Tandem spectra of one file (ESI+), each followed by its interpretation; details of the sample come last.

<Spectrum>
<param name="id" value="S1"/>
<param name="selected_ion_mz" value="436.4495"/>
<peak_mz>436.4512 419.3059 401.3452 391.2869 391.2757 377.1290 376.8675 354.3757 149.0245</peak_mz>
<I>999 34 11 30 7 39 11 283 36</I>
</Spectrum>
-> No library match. Formula candidates: C29H58NO+ (48% of fragment height). Top candidate: [M+H]+ of C29H57NO. tR 399 s.

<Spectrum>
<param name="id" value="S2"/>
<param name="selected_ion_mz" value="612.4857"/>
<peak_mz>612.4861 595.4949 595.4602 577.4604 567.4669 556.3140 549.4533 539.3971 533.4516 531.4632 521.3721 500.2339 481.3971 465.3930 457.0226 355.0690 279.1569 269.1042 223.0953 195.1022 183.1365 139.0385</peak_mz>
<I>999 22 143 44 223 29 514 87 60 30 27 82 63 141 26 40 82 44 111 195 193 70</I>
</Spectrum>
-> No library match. Formula candidates: C35H66NO7+ (76% of fragment height). Top candidate: [M+NH4]+ of C35H62O7. If C35H66NO7+: main product ions: 595.4602 C35H63O7+, 567.4669 C34H63O6+, 549.4533 C34H61O5+, 539.3971 C31H55O7+, 533.4516 C34H61O4+, 531.4632 C31H63O6+, 465.3930 C29H53O4+, 279.1569 C16H23O4+, 223.0953 C12H15O4+, 195.1022 C11H15O3+, 183.1365 C11H19O2+, 139.0385 C7H7O3+. Precursor loses NH3 to 595.4602, CH3NO to 567.4669. tR 402 s.

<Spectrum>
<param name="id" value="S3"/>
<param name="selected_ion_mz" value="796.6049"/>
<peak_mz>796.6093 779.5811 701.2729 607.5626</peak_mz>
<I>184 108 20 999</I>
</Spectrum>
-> Ion C42H87NO10P+, likely [M+NH4]+ of C42H83O10P; structure open. tR 413 s.
Peak assignments: 779.5811 C42H84O10P+ loss of NH3; 796.6093 C42H87NO10P+ (precursor)

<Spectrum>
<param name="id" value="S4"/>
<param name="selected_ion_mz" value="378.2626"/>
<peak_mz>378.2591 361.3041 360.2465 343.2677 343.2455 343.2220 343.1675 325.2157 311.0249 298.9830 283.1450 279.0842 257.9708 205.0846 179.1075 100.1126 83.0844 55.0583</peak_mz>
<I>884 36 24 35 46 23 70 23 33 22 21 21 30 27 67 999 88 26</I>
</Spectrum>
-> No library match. Formula candidates: C22H36NO4+ (43% of fragment height). If C22H36NO4+: peaks explained: 179.1075 C11H15O2+, 100.1126 C6H14N+, 83.0844 C6H11+. tR 415 s.

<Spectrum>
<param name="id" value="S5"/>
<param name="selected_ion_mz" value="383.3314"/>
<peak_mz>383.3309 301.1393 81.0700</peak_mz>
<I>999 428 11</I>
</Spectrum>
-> Ion formula probably C27H43O+. The call may need more than this one scan. tR 418 s.

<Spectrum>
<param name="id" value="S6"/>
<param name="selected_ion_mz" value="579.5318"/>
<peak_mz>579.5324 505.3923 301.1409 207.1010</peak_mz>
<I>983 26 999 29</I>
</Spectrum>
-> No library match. Formula candidates: C37H71O4+ (72% of fragment height). Top candidate: [M+H]+ of C37H70O4. tR 423 s.

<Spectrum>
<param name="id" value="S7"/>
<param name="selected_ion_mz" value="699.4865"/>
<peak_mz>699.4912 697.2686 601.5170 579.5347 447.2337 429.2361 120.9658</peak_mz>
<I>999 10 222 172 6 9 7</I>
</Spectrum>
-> Ion C37H73NaO8P+, likely [M+Na]+ of C37H73O8P; structure open. tR 438 s.
Peak assignments: 579.5347 C35H72NaO4+; 601.5170 C37H70NaO4+ loss of H3PO4; 699.4912 C37H73NaO8P+ (precursor)

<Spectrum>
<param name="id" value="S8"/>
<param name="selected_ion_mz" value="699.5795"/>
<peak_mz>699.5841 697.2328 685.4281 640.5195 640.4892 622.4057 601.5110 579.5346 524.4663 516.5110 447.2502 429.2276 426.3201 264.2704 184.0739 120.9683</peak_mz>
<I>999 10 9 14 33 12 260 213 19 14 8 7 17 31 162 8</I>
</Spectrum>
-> A weak lead: SM 35:1;O2, C40H81N2O6P, [M+H-H2O]+. tR 466 s.
Peak assignments: 264.2704 C18H34N+; 516.5110 C35H66NO+; 699.5841 C40H80N2O5P+ (precursor)

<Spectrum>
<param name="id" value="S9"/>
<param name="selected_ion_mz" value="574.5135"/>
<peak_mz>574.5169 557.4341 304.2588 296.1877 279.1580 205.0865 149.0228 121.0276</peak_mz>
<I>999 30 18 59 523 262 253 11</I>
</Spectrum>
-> Ion formula C35H69NNaO3+; adduct and structure open. Another ion of the same compound would help confirm this. tR 471 s.

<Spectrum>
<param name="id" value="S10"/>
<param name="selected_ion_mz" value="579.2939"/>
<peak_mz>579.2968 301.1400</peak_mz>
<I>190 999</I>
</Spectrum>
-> Ion formula probably C32H44NaO8+. This scan alone may not settle the call. tR 472 s.

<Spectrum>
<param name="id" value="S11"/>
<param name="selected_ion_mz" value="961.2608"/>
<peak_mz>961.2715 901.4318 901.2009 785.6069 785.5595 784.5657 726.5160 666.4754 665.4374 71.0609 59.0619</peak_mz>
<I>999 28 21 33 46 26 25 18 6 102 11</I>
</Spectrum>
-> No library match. Formula: undetermined. Small ions: 71.0609 C3H7N2+, 59.0619 C2H7N2+. tR 472 s.

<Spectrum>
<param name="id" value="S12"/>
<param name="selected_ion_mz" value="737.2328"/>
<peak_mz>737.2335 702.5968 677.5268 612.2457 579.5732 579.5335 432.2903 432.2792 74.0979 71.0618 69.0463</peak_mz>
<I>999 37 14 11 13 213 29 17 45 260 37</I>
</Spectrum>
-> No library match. Formula: undetermined. Small ions: 74.0979 C4H12N+, 71.0618 C3H7N2+. tR 484 s.

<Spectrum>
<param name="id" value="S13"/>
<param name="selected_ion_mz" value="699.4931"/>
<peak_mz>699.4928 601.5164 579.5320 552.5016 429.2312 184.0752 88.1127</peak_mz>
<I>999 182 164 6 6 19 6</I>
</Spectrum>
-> Probably PA 34:0, C37H73O8P, as [M+Na]+. tR 490 s.
Peak assignments: 579.5320 C35H72NaO4+; 601.5164 C37H70NaO4+ loss of H3PO4; 699.4928 C37H73NaO8P+ (precursor)

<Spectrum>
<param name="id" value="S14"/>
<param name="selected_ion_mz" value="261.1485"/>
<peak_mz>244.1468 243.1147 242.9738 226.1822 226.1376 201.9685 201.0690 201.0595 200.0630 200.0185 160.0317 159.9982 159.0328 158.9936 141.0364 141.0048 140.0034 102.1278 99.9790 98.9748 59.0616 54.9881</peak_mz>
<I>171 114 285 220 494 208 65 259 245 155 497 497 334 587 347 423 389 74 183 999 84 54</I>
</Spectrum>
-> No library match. Formula: undetermined. Small ions: 102.1278 C6H16N+, 59.0616 C2H7N2+. tR 497 s.

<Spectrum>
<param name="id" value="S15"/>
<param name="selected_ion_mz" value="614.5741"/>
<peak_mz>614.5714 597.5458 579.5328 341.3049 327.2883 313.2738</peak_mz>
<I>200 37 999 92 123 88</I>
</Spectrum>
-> Ion formula probably C37H76NO5+. tR 505 s.
Peak assignments: 313.2738 C19H37O3+; 327.2883 C20H39O3+; 341.3049 C21H41O3+; 579.5328 C37H71O4+ loss of H2O + NH3; 614.5714 C37H76NO5+ (precursor)

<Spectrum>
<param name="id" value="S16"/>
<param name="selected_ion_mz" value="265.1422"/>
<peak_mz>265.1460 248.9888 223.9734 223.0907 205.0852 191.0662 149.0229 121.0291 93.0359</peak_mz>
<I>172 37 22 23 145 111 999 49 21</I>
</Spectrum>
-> [M+H]+ of C15H20O4; a weak lead is CCCCOC(=O)c1ccccc1C(=O)OCCC or something close to it. Class: Benzene and substituted derivatives. tR 510 s.
Peak assignments: 121.0291 C7H5O2+; 149.0229 C8H5O3+; 205.0852 C12H13O3+ loss of C3H8O; 265.1460 C15H21O4+ (precursor)
Candidates for C15H20O4 [M+H]+, with the chance of each: CCCCOC(=O)c1ccccc1C(=O)OCCC (0.26); something else (0.74)

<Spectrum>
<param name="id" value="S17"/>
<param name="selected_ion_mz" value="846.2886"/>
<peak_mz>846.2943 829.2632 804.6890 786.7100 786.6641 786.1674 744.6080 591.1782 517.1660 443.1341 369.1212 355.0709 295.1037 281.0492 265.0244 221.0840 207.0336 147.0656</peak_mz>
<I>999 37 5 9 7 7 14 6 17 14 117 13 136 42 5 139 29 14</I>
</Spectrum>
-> Likely siloxane background ion. tR 563 s.

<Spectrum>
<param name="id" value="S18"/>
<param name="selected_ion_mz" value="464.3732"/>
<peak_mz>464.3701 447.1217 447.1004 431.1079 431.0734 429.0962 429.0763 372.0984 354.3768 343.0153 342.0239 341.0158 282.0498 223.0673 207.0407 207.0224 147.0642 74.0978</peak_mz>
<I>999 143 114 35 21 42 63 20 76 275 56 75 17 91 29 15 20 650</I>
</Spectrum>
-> Ion formula probably C28H50NO4+. This scan alone may not settle the call. tR 589 s.

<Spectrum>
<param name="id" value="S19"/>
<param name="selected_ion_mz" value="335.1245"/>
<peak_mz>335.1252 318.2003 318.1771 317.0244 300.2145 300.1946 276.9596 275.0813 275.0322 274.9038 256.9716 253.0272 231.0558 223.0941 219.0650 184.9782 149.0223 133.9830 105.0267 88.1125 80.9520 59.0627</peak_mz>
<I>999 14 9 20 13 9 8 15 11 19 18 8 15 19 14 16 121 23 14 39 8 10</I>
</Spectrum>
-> Ion formula C19H20NaO4+; adduct and structure open. Another ion of the same compound would help confirm this. tR 737 s.

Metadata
Run type: standard
Method: QTOF positive mode
Material: lipid standards
Title: Metabolomics Workbench ST000722 - GNPS - Metabolomics of Diapause in Aedes albopictus
Accession: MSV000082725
